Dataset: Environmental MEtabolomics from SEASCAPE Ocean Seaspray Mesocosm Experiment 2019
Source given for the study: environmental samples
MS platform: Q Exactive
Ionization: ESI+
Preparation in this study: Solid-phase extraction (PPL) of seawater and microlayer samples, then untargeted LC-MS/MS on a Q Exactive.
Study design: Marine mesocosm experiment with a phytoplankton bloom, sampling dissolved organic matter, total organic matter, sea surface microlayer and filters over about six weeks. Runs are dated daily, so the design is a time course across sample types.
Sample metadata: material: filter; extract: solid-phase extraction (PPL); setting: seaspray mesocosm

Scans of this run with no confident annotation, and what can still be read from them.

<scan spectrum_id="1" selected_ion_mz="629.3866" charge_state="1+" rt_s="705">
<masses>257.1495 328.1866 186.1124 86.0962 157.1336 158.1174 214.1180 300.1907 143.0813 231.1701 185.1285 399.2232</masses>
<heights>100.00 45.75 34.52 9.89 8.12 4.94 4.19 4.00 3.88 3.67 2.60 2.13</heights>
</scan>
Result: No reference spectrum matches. Formula candidates: C29H53N6O9+ (97% of fragment height); C32H54N4NaO7+ (100% of fragment height). Low-mass fragments fit 157.1336 C8H17N2O+, 86.0962 C5H12N+.

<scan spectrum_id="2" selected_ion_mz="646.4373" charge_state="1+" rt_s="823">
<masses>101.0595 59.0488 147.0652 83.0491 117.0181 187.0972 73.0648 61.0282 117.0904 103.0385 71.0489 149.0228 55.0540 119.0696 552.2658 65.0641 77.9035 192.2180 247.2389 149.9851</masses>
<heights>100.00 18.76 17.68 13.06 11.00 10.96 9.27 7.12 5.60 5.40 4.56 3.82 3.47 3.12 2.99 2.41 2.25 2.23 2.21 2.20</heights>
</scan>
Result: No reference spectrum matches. Formula: undetermined. Low-mass fragments fit 147.0652 C6H11O4+, 117.0904 C6H13O2+, 117.0181 C4H5O4+, 103.0385 C4H7O3+, 101.0595 C5H9O2+, 83.0491 C5H7O+, 73.0648 C4H9O+, 61.0282 C2H5O2+, 59.0488 C3H7O+.

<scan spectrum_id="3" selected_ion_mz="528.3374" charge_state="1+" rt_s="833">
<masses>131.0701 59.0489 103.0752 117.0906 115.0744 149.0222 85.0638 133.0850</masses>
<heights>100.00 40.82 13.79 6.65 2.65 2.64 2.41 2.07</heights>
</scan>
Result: C24H50NO11+; most likely C24H46O11 as [M+NH4]+. No structure assigned. Estimated probability 0.87.
Fragment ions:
  59.0489 C3H7O+
  103.0752 C5H11O2+
  117.0906 C6H13O2+
  131.0701 C6H11O3+

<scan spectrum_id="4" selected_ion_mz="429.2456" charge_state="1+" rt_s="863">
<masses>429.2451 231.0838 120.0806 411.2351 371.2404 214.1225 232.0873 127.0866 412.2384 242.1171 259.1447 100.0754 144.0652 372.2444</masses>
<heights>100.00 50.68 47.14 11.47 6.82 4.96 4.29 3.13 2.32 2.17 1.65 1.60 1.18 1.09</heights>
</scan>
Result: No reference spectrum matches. Formula: undetermined. Precursor loses H2O to 411.2351. Low-mass fragments fit 127.0866 C6H11N2O+, 120.0806 C8H10N+.

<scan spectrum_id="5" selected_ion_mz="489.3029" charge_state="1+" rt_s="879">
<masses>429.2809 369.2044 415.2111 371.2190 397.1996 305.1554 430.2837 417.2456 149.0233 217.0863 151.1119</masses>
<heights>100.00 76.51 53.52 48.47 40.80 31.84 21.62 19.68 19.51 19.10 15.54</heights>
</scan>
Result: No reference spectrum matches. Formula: undetermined. Precursor loses C2H4O2 to 429.2809. Low-mass fragments fit 151.1119 C10H15O+.

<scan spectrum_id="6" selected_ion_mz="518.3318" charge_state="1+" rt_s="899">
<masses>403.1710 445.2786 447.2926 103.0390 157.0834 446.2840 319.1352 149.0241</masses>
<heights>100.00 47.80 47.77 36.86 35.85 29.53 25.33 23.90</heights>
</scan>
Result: Best ion formula, uncertain: C26H48NO9+.

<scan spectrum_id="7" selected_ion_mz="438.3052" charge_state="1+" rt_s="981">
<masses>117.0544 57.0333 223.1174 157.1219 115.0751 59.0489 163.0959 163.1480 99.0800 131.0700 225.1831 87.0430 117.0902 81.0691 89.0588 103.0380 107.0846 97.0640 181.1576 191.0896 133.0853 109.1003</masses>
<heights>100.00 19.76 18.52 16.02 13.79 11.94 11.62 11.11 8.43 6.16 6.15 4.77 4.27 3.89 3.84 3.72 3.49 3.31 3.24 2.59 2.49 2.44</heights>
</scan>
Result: Best ion formula, uncertain: C21H44NO8+. Estimated probability 0.65.
Fragment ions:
  57.0333 C3H5O+
  59.0489 C3H7O+
  87.0430 C4H7O2+
  99.0800 C6H11O+
  115.0751 C6H11O2+
  117.0544 C5H9O3+
  117.0902 C6H13O2+
  131.0700 C6H11O3+
  157.1219 C9H17O2+
  163.0959 C7H15O4+
  163.1480 C12H19+
  223.1174 C9H19O6+

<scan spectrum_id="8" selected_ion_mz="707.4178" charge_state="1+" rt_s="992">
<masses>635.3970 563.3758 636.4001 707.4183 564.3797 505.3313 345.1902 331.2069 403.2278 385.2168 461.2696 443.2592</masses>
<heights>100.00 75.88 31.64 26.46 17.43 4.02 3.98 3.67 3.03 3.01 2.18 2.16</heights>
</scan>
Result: C33H64NaO14+; most likely C33H64O14 as [M+Na]+. No structure assigned. This ion alone may not settle the call. Estimated probability 0.84.
Fragment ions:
  563.3758 C27H56NaO10+ (loss of C6H8O4)
  707.4183 C33H64NaO14+ (precursor)

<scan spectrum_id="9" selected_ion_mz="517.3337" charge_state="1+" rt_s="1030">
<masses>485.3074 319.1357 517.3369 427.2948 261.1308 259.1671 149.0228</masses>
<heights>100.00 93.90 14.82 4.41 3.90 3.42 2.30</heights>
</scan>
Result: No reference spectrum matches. Formula candidates: C25H50NaO9+ (84% of fragment height). Top candidate: [M+Na]+ of C25H50O9. If C25H50NaO9+: main product ions: 485.3074 C24H46NaO8+, 319.1357 C12H24NaO8+. Precursor loses CH4O to 485.3074.

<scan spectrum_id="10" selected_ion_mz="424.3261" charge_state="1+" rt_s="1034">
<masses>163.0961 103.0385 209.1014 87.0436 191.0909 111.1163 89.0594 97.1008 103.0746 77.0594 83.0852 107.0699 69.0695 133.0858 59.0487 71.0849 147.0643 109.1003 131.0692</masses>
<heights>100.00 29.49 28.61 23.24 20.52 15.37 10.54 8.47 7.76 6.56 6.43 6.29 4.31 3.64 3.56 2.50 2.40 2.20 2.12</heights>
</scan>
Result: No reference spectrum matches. Formula candidates: C21H46NO7+ (91% of fragment height). Top candidate: [M+NH4]+ of C21H42O7. If C21H46NO7+: assigned ions: 209.1014 C8H17O6+, 191.0909 C8H15O5+, 163.0961 C7H15O4+, 111.1163 C8H15+, 107.0699 C4H11O3+, 103.0746 C5H11O2+, 103.0385 C4H7O3+, 97.1008 C7H13+, 89.0594 C4H9O2+, 87.0436 C4H7O2+, 83.0852 C6H11+, 77.0594 C3H9O2+, 69.0695 C5H9+.

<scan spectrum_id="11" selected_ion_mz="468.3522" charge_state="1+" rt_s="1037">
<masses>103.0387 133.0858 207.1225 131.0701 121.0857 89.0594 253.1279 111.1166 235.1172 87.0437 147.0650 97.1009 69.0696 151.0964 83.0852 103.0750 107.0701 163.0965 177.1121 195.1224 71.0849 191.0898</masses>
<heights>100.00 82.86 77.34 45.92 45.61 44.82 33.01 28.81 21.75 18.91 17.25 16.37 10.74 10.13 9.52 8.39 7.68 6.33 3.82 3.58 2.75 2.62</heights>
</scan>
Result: Best ion formula, uncertain: C23H50NO8+. The call may need more than this one scan. Estimated probability 0.64.
Fragment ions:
  69.0696 C5H9+
  83.0852 C6H11+
  87.0437 C4H7O2+
  89.0594 C4H9O2+
  97.1009 C7H13+
  103.0387 C4H7O3+
  103.0750 C5H11O2+
  107.0701 C4H11O3+
  111.1166 C8H15+
  121.0857 C5H13O3+
  131.0701 C6H11O3+
  133.0858 C6H13O3+
  147.0650 C6H11O4+
  151.0964 C6H15O4+
  163.0965 C7H15O4+
  207.1225 C9H19O5+
  235.1172 C10H19O6+
  253.1279 C10H21O7+

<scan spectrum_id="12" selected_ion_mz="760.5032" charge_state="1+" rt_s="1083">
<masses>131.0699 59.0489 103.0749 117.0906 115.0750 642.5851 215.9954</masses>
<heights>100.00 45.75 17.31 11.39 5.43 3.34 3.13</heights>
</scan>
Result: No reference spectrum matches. Formula: undetermined. Low-mass fragments fit 131.0699 C6H11O3+, 117.0906 C6H13O2+, 115.0750 C6H11O2+, 103.0749 C5H11O2+, 59.0489 C3H7O+.

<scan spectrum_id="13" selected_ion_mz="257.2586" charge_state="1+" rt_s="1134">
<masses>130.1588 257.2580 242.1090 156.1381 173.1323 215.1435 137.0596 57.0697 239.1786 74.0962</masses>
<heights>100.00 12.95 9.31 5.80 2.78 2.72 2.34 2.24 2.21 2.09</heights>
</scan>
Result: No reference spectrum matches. Formula candidates: C15H33N2O+ (41% of fragment height). Low-mass fragments fit 156.1381 C9H18NO+, 130.1588 C8H20N+.

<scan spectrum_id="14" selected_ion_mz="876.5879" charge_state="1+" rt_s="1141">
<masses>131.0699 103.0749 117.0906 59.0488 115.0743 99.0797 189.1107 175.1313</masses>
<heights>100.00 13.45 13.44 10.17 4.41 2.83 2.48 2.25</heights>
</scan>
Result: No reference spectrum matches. Formula: undetermined. Low-mass fragments fit 131.0699 C6H11O3+, 117.0906 C6H13O2+, 103.0749 C5H11O2+, 59.0488 C3H7O+.

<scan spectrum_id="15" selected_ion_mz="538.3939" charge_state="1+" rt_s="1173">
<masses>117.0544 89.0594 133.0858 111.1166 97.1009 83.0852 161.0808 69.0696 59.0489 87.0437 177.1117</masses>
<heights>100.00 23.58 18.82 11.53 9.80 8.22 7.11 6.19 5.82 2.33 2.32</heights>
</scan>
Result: Best ion formula, uncertain: C27H56NO9+. Estimated probability 0.51.
Fragment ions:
  59.0489 C3H7O+
  69.0696 C5H9+
  83.0852 C6H11+
  89.0594 C4H9O2+
  97.1009 C7H13+
  111.1166 C8H15+
  117.0544 C5H9O3+
  133.0858 C6H13O3+
  161.0808 C7H13O4+

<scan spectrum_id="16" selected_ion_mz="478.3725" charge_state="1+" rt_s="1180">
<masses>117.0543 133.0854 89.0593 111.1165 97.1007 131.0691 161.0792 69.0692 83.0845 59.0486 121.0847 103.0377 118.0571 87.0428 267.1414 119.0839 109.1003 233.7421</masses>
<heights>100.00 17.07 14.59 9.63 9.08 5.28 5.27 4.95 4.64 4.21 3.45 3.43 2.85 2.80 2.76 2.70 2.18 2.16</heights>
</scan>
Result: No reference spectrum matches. Formula candidates: C25H52NO7+ (56% of fragment height). Top candidate: [M+NH4]+ of C25H48O7. If C25H52NO7+: peaks explained: 131.0691 C6H11O3+, 117.0543 C5H9O3+, 111.1165 C8H15+, 97.1007 C7H13+, 83.0845 C6H11+, 69.0692 C5H9+, 59.0486 C3H7O+.

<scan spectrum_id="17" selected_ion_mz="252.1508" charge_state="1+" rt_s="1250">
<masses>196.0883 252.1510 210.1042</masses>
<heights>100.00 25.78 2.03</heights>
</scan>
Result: C15H23ClN+; most likely C15H22ClN as [M+H]+. No structure assigned. Estimated probability 0.90.
Fragment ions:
  196.0883 C11H15ClN+ (loss of C4H8)
  252.1510 C15H23ClN+ (precursor)

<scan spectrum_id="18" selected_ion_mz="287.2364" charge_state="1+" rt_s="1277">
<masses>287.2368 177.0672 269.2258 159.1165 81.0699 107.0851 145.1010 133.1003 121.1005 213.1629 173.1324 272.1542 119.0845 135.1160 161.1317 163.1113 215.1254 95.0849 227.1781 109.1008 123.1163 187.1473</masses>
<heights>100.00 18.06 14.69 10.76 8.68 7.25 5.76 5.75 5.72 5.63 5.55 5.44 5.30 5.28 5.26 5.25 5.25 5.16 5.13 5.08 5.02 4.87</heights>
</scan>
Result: The ion is C20H31O+. Estimated probability 1.00.
Fragment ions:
  81.0699 C6H9+
  95.0849 C7H11+ (loss of C13H20O)
  107.0851 C8H11+ (loss of C12H20O)
  109.1008 C8H13+ (loss of C12H18O)
  119.0845 C9H11+ (loss of C11H20O)
  121.1005 C9H13+ (loss of C11H18O)
  123.1163 C9H15+ (loss of C11H16O)
  133.1003 C10H13+ (loss of C10H18O)
  135.1160 C10H15+ (loss of C10H16O)
  145.1010 C11H13+ (loss of C9H18O)
  159.1165 C12H15+ (loss of C8H16O)
  161.1317 C12H17+ (loss of C8H14O)
  163.1113 C11H15O+ (loss of C9H16)
  173.1324 C13H17+ (loss of C7H14O)
  187.1473 C14H19+ (loss of C6H12O)
  213.1629 C16H21+ (loss of C4H10O)
  227.1781 C17H23+ (loss of C3H8O)
  269.2258 C20H29+ (loss of H2O)
  287.2368 C20H31O+ (precursor)

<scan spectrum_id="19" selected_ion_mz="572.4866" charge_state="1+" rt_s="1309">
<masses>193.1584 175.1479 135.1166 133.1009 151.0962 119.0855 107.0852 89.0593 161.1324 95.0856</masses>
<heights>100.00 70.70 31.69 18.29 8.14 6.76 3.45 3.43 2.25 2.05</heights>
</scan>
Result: Best ion formula, uncertain: C33H66NO6+. This ion alone may not settle the call. Estimated probability 0.81.
Fragment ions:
  119.0855 C9H11+
  133.1009 C10H13+
  135.1166 C10H15+
  151.0962 C6H15O4+
  175.1479 C13H19+
  193.1584 C13H21O+

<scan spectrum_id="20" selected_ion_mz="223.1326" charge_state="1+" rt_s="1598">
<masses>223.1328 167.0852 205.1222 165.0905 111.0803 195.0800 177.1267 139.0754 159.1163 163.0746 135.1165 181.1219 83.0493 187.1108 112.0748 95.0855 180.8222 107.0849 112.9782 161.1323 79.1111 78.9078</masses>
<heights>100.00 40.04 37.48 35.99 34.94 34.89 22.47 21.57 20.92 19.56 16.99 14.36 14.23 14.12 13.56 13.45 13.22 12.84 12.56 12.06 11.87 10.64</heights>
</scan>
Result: The ion is C13H19O3+. Estimated probability 0.99.
Fragment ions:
  83.0493 C5H7O+ (loss of C8H12O2)
  95.0855 C7H11+ (loss of C6H8O3)
  107.0849 C8H11+ (loss of C5H8O3)
  111.0803 C7H11O+ (loss of C6H8O2)
  135.1165 C10H15+ (loss of C3H4O3)
  139.0754 C8H11O2+ (loss of C5H8O)
  159.1163 C12H15+ (loss of CH2O2 + H2O)
  161.1323 C12H17+ (loss of CH2O3)
  163.0746 C10H11O2+ (loss of C3H8O)
  165.0905 C10H13O2+ (loss of C3H6O)
  177.1267 C12H17O+ (loss of CH2O2)
  181.1219 C11H17O2+ (loss of C2H2O)
  187.1108 C13H15O+ (loss of 2 H2O)
  205.1222 C13H17O2+ (loss of H2O)
  223.1328 C13H19O3+ (precursor)
Ranked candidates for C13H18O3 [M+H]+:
  CC(=O)C=CC1=C(C)C(=O)C(O)CC1(C)C: 0.17
  none of these: 0.83
